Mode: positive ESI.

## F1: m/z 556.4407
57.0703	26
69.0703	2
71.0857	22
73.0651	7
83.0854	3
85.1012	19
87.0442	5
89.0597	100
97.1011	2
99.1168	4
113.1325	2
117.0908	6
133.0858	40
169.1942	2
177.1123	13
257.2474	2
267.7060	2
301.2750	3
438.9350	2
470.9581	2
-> [M+NH4]+ of C28H58O9; probably Octaethylene glycol monododecyl ether, CCCCCCCCCCCCOCCOCCOCCOCCOCCOCCOCCOCCO or a near isomer. Confidence 0.74. tR 424 s.
Fragment ions: 177.1123 C8H17O4+; 133.0858 C6H13O3+; 117.0908 C6H13O2+; 89.0597 C4H9O2+; 87.0442 C4H7O2+; 85.1012 C6H13+; 73.0651 C4H9O+; 71.0857 C5H11+; 57.0703 C4H9+
Chance of each structure for C28H58O9 [M+NH4]+: Octaethylene glycol monododecyl ether, CCCCCCCCCCCCOCCOCCOCCOCCOCCOCCOCCOCCO, p=74%; not listed, p=26%

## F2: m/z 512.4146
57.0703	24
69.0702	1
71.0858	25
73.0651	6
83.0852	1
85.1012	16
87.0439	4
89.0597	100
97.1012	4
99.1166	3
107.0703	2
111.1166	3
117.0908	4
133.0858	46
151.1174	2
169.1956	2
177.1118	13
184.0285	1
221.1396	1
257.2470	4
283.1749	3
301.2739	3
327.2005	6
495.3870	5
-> Tentatively Dodecylheptaglycol, CCCCCCCCCCCCOCCOCCOCCOCCOCCOCCOCCO or a related isomer (C26H54O8, [M+NH4]+). Confidence 0.54. tR 426 s.
Fragment ions: 327.2005 C14H31O8+ loss of C12H27N; 177.1118 C8H17O4+; 133.0858 C6H13O3+; 117.0908 C6H13O2+; 89.0597 C4H9O2+; 87.0439 C4H7O2+; 85.1012 C6H13+; 73.0651 C4H9O+; 71.0858 C5H11+; 57.0703 C4H9+
Chance of each structure for C26H54O8 [M+NH4]+: Dodecylheptaglycol, CCCCCCCCCCCCOCCOCCOCCOCCOCCOCCOCCO, p=54%; not listed, p=46%

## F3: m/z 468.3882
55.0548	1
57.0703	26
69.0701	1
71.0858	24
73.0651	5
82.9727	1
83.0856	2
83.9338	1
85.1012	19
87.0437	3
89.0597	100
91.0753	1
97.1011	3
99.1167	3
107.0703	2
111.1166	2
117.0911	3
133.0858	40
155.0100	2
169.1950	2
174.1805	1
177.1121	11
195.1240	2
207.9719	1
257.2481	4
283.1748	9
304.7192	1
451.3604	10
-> Tentatively Hexaethylene glycol monododecyl ether, CCCCCCCCCCCCOCCOCCOCCOCCOCCOCCO or a related isomer (C24H50O7, [M+NH4]+). Class: Organooxygen compounds. Confidence 0.57. tR 427 s.
Fragment ions: 283.1748 C12H27O7+ loss of C12H27N; 257.2481 C16H33O2+; 85.1012 C6H13+; 73.0651 C4H9O+; 71.0858 C5H11+; 57.0703 C4H9+
Chance of each structure for C24H50O7 [M+NH4]+: Hexaethylene glycol monododecyl ether, CCCCCCCCCCCCOCCOCCOCCOCCOCCOCCO, p=57%; not listed, p=43%

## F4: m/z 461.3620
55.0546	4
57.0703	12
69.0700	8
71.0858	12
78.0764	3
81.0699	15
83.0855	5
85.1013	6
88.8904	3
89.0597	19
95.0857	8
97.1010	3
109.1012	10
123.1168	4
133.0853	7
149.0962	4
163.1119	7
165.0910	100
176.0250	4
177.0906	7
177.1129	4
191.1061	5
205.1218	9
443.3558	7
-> Likely formula C29H48O4 ([M+H]+, ion C29H49O4+). Class: Prenol lipids. Confidence 0.85. tR 428 s.
Fragment ions: 205.1218 C13H17O2+; 191.1061 C12H15O2+; 177.0906 C11H13O2+; 165.0910 C10H13O2+; 163.1119 C11H15O+; 149.0962 C10H13O+; 109.1012 C8H13+; 95.0857 C7H11+; 85.1013 C6H13+; 83.0855 C6H11+; 81.0699 C6H9+; 71.0858 C5H11+; 69.0700 C5H9+; 57.0703 C4H9+
Chance of each structure for C29H48O4 [M+H]+: 13'-carboxy-alpha-tocopherol, Cc1c(C)c2c(c(C)c1O)CCC(C)(CCCC(C)CCCC(C)CCCC(C)C(=O)O)O2, p=30%; not listed, p=70%

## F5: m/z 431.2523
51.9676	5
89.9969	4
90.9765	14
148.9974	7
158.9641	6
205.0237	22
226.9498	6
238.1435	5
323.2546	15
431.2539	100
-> Ion formula probably C20H41NaO6P+. This scan alone may not settle the call. Confidence 0.64. tR 428 s.
Fragment ions: 431.2539 C20H41NaO6P+ precursor; 323.2546 C18H36NaO3+ loss of C2H5O3P; 205.0237 C5H11NaO5P+; 148.9974 C2H7NaO4P+

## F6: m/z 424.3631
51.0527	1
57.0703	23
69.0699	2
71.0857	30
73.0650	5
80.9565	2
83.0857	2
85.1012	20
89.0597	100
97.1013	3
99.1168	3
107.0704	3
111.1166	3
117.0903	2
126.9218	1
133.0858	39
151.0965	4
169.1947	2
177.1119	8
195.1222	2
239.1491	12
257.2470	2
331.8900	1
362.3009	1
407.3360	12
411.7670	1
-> Tentatively Laureth-5, CCCCCCCCCCCCOCCOCCOCCOCCOCCO or a related isomer (C22H46O6, [M+NH4]+). Class: Organooxygen compounds. Confidence 0.69. tR 429 s.
Fragment ions: 407.3360 C22H47O6+ loss of NH3; 239.1491 C10H23O6+ loss of C12H27N; 85.1012 C6H13+; 73.0650 C4H9O+; 71.0857 C5H11+; 57.0703 C4H9+
Chance of each structure for C22H46O6 [M+NH4]+: Laureth-5, CCCCCCCCCCCCOCCOCCOCCOCCOCCO, p=69%; CCCCCC(C)CCCCCOCCOCCOCCOCCOCCO, p=7%; CCCCCCCCC(C)CCOCCOCCOCCOCCOCCO, p=6%; CCCCCCC(C)CCCCOCCOCCOCCOCCOCCO, p=3%; not listed, p=15%

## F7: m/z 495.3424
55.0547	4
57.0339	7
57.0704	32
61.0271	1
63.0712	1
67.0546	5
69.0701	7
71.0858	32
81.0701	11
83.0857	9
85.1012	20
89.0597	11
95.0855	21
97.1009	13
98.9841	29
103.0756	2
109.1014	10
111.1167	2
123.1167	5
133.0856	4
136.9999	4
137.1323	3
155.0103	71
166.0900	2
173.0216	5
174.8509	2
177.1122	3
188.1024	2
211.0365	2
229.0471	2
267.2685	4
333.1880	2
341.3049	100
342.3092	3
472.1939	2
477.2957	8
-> Likely the lipid LPA 22:0 (C25H51O7P, [M+H]+). Confidence 0.76. tR 429 s.
Fragment ions: 341.3049 C21H41O3+ loss of C4H11O4P; 267.2685 C18H35O+; 173.0216 C3H10O6P+; 155.0103 C3H8O5P+; 123.1167 C9H15+; 109.1014 C8H13+; 98.9841 H4O4P+; 97.1009 C7H13+; 95.0855 C7H11+; 85.1012 C6H13+; 83.0857 C6H11+; 81.0701 C6H9+; 71.0858 C5H11+; 69.0701 C5H9+; 67.0546 C5H7+; 57.0704 C4H9+; 57.0339 C3H5O+; 55.0547 C4H7+

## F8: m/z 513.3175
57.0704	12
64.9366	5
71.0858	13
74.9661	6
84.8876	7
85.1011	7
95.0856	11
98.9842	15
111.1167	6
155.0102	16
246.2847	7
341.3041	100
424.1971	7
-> Tentatively the lipid LPG 18:0 (C24H49O9P, [M+H]+). Confidence 0.69. tR 430 s.
Fragment ions: 341.3041 C21H41O3+ loss of C3H9O6P; 155.0102 C3H8O5P+; 111.1167 C8H15+; 98.9842 H4O4P+; 95.0856 C7H11+; 85.1011 C6H13+; 71.0858 C5H11+; 57.0704 C4H9+

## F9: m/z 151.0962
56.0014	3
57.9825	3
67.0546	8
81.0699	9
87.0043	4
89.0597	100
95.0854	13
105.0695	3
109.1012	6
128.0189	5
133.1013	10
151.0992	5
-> [M+H]+ of C6H14O4; best candidate, uncertain: Triethylene glycol, OCCOCCOCCO. Class: Organooxygen compounds. Confidence 0.60. tR 432 s.
Fragment ions: 89.0597 C4H9O2+ loss of C2H6O2; 67.0546 C5H7+ loss of CH8O4
Chance of each structure for C6H14O4 [M+H]+: Triethylene glycol, OCCOCCOCCO, p=60%; not listed, p=40%

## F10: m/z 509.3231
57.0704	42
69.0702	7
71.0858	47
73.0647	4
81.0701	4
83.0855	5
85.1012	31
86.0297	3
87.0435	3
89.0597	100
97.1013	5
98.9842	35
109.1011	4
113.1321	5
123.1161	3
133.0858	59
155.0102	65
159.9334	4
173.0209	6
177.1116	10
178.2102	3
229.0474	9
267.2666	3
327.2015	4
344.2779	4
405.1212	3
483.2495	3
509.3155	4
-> Tentatively the lipid LPG O-19:2 (C25H49O8P, [M+H]+). This scan alone may not settle the call. Confidence 0.53. tR 435 s.
Fragment ions: 229.0474 C6H14O7P+; 177.1116 C8H17O4+; 173.0209 C3H10O6P+; 155.0102 C3H8O5P+; 133.0858 C6H13O3+; 113.1321 C8H17+; 109.1011 C8H13+; 98.9842 H4O4P+; 97.1013 C7H13+; 89.0597 C4H9O2+; 85.1012 C6H13+; 83.0855 C6H11+; 81.0701 C6H9+; 71.0858 C5H11+; 69.0702 C5H9+; 57.0704 C4H9+

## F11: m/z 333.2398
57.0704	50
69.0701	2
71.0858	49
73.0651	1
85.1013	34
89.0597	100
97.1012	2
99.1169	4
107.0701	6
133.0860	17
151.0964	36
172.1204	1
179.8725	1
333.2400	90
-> Low-mass fragments fit 151.0964 C6H15O4+, 133.0860 C6H13O3+, 107.0701 C4H11O3+, 89.0597 C4H9O2+, 85.1013 C6H13+, 71.0858 C5H11+, 57.0704 C4H9+. Often a marker: 133.0860 (polyethylene glycol unit), 89.0597 (polyethylene glycol unit); isomers are possible. tR 439 s.

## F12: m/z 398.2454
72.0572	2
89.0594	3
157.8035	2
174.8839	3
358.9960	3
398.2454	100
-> Ion formula probably C21H37NO4P+. tR 440 s.

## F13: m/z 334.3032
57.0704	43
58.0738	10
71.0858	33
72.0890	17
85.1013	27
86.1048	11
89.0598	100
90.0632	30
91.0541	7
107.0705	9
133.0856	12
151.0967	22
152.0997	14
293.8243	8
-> Low-mass fragments fit 133.0856 C6H13O3+, 107.0705 C4H11O3+, 91.0541 C7H7+, 89.0598 C4H9O2+, 85.1013 C6H13+, 71.0858 C5H11+, 57.0704 C4H9+. Often a marker: 89.0598 (polyethylene glycol unit); isomers are possible. tR 440 s.

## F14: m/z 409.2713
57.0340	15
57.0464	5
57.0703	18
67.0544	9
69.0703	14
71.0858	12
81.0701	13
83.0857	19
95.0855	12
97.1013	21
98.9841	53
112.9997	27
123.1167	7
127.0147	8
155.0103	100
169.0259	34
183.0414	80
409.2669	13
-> Ion formula probably C20H42O6P+. Confidence 0.81. tR 441 s.
Fragment ions: 409.2669 C20H42O6P+ precursor; 183.0414 C5H12O5P+; 169.0259 C4H10O5P+; 155.0103 C3H8O5P+; 127.0147 C2H8O4P+; 123.1167 C9H15+; 112.9997 CH6O4P+; 98.9841 H4O4P+; 97.1013 C7H13+; 95.0855 C7H11+; 83.0857 C6H11+; 81.0701 C6H9+; 71.0858 C5H11+; 69.0703 C5H9+; 67.0544 C5H7+; 57.0703 C4H9+; 57.0340 C3H5O+

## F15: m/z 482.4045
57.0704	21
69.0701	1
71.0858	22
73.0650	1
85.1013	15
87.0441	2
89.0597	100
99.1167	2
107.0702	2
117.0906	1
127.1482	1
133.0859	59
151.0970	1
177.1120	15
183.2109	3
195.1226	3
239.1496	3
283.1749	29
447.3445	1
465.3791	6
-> Likely formula C25H52O7 ([M+NH4]+, ion C25H56NO7+). Class: Organooxygen compounds. Confidence 0.89. tR 442 s.
Fragment ions: 465.3791 C25H53O7+ loss of NH3; 283.1749 C12H27O7+ loss of C13H29N; 85.1013 C6H13+; 71.0858 C5H11+; 57.0704 C4H9+
Chance of each structure for C25H52O7 [M+NH4]+: CCCCCCCCCCCCCOCCOCCOCCOCCOCCOCCO, p=28%; CCCCCCCCCCCC(C)OCCOCCOCCOCCOCCOCCO (in silico), p=6%; not listed, p=66%

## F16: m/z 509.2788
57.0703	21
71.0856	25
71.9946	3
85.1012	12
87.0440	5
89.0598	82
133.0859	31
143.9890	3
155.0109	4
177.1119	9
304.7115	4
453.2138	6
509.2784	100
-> Ion formula probably C29H43NaO4P+. Another ion of the same compound would help confirm this. tR 442 s.

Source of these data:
Source given for the study: environmental samples
MS platform: Q Exactive
Method: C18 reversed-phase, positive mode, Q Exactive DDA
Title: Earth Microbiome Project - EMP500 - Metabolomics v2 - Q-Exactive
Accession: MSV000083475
